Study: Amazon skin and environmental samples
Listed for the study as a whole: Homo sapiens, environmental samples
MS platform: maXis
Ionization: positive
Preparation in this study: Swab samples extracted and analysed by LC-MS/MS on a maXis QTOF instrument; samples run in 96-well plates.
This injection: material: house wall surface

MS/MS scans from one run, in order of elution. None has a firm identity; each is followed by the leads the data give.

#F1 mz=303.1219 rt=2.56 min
121.095=3 137.059=100(C8H9O2+ (loss of C9H10O3)) 138.062=5 151.058=3 155.149=3 171.113=3 181.069=4 183.081=3 196.068=3 203.980=3 209.092=3 221.121=3 228.162=3 232.088=3 261.088=4 273.111=4 285.119=3 301.139=11
ID: Likely formula C17H18O5 ([M+H]+, ion C17H19O5+). This scan alone may not settle the call.

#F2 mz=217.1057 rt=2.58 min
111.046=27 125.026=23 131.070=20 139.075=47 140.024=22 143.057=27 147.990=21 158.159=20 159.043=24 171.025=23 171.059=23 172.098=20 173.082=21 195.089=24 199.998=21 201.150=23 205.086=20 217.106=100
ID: Tentative composition C10H17O5+. This spectrum alone may not be enough to confirm it. Some main peaks are unassigned, so the spectrum may be mixed.

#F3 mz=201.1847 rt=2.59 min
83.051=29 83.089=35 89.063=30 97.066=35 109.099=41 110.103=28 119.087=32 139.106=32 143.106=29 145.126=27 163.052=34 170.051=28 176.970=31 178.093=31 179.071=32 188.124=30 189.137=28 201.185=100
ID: Tentative composition C12H25O2+. Some main peaks are unassigned, so the spectrum may be mixed.

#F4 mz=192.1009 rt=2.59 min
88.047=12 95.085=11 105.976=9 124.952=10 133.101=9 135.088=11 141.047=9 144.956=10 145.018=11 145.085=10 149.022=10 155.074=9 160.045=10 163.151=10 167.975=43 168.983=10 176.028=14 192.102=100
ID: Tentative composition C11H14NO2+. This scan alone may not settle the call. Some main peaks are unassigned, so the spectrum may be mixed.

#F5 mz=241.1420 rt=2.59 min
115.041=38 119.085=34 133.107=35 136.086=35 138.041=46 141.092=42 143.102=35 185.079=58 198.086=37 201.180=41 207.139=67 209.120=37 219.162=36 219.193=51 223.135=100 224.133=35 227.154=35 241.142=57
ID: Tentative composition C13H21O4+. This scan alone may not settle the call. Some main peaks are unassigned, so the spectrum may be mixed.

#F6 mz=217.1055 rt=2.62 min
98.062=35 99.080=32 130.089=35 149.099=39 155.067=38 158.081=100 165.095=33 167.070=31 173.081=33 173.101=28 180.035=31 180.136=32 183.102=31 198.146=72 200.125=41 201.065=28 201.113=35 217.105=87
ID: Not annotated.

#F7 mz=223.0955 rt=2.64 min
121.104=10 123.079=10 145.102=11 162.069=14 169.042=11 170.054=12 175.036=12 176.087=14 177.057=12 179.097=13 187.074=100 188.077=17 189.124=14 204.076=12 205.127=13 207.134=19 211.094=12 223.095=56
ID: Tentative composition C10H16NaO4+. This scan alone may not settle the call.

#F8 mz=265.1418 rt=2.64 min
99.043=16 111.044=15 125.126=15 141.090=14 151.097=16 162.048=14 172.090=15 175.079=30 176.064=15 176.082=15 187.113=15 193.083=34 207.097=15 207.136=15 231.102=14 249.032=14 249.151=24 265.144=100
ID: Tentative composition C15H21O4+. This scan alone may not settle the call.

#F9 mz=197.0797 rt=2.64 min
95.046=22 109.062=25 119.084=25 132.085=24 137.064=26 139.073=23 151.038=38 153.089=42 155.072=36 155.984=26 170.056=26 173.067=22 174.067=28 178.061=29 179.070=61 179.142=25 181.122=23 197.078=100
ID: Losses from the precursor: H2O to 179.070, CO2 to 153.089, C2H6O to 151.038.

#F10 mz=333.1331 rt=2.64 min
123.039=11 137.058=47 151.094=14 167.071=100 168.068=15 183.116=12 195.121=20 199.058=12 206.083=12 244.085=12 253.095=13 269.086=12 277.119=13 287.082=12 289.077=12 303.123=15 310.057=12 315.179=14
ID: Tentative composition C18H21O6+. Some main peaks are unassigned, so the spectrum may be mixed.

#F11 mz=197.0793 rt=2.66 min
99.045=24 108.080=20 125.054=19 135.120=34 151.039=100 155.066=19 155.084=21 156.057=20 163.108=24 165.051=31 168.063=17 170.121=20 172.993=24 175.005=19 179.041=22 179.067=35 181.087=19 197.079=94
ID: Composition C8H14NaO4+; not identified further. Another ion of the same compound would help confirm this. Some main peaks are unassigned, so the spectrum may be mixed.

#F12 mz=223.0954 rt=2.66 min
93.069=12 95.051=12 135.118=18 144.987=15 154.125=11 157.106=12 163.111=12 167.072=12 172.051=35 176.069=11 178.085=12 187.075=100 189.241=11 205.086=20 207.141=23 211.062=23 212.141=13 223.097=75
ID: By mass alone: 93.069 C7H9+.

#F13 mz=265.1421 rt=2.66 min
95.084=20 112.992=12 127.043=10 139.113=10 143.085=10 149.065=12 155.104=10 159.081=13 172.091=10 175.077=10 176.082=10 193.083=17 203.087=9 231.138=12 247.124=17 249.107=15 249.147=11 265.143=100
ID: Tentative composition C15H21O4+. This scan alone may not settle the call.

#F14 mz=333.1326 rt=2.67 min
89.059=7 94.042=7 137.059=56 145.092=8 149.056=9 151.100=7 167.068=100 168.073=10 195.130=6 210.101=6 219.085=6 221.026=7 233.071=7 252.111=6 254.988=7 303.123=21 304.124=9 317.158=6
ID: Tentative composition C18H21O6+. Some main peaks are unassigned, so the spectrum may be mixed.

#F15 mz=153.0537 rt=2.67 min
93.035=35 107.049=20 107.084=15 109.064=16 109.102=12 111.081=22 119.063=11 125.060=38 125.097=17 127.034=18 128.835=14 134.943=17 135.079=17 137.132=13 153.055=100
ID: Tentative composition C8H9O3+. This scan alone may not settle the call.

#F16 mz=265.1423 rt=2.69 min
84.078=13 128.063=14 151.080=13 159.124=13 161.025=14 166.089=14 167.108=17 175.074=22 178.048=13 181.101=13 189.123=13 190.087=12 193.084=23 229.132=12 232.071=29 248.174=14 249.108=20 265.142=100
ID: Tentative composition C15H21O4+. This scan alone may not settle the call. Some main peaks are unassigned, so the spectrum may be mixed.

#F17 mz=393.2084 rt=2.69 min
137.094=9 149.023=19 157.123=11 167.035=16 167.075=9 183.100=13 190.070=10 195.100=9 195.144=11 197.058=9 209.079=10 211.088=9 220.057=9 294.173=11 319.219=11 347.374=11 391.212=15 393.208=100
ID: Tentative composition C16H34NaO9+. Another ion of the same compound would help confirm this.

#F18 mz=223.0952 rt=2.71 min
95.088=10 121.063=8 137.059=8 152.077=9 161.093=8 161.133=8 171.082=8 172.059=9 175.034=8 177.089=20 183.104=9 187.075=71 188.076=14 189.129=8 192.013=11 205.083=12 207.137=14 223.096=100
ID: Tentative composition C10H16NaO4+. This scan alone may not settle the call.

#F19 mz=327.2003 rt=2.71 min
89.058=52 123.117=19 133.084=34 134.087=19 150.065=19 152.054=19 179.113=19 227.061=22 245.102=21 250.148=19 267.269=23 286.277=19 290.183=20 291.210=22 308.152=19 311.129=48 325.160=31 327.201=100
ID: Tentative composition C14H31O8+. This scan alone may not settle the call. Some main peaks are unassigned, so the spectrum may be mixed.

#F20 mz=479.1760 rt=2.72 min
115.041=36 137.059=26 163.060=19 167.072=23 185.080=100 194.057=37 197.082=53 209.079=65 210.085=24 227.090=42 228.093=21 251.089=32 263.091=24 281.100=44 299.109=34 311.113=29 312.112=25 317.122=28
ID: [M+H]+ of C20H30O13; probably Kelampayoside A, COc1cc(OC2OC(COC3OCC(O)(CO)C3O)C(O)C(O)C2O)cc(OC)c1OC or a near isomer.

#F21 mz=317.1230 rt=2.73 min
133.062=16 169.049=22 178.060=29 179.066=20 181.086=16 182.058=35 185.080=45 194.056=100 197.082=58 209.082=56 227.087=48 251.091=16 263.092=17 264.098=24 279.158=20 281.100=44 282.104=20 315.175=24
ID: Tentative composition C14H21O8+. Possibly formed in the source.

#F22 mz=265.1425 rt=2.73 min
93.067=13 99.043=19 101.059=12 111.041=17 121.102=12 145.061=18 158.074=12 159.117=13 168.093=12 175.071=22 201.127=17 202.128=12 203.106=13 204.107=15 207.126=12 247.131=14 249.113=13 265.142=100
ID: Composition C15H21O4+; not identified further. This scan alone may not settle the call.

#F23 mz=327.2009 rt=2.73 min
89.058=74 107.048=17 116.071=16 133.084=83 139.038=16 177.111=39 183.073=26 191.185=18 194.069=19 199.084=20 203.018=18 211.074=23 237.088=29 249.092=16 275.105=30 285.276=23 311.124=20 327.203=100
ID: Tentative composition C14H31O8+. Some main peaks are unassigned, so the spectrum may be mixed.

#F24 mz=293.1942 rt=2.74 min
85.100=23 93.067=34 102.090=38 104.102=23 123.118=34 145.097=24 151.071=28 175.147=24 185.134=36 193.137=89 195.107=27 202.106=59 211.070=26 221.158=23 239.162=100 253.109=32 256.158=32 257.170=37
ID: Losses from the precursor: 3 H2O to 239.162. By mass alone: 145.097 C6H13N2O2+, 123.118 C9H15+.

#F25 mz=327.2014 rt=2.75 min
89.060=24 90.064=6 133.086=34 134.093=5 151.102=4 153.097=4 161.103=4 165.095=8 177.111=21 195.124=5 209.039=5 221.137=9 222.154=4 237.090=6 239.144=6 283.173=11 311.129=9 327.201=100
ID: Tentatively heptaethylene glycol, OCCOCCOCCOCCOCCOCCOCCO (C14H30O8, [M+H]+).
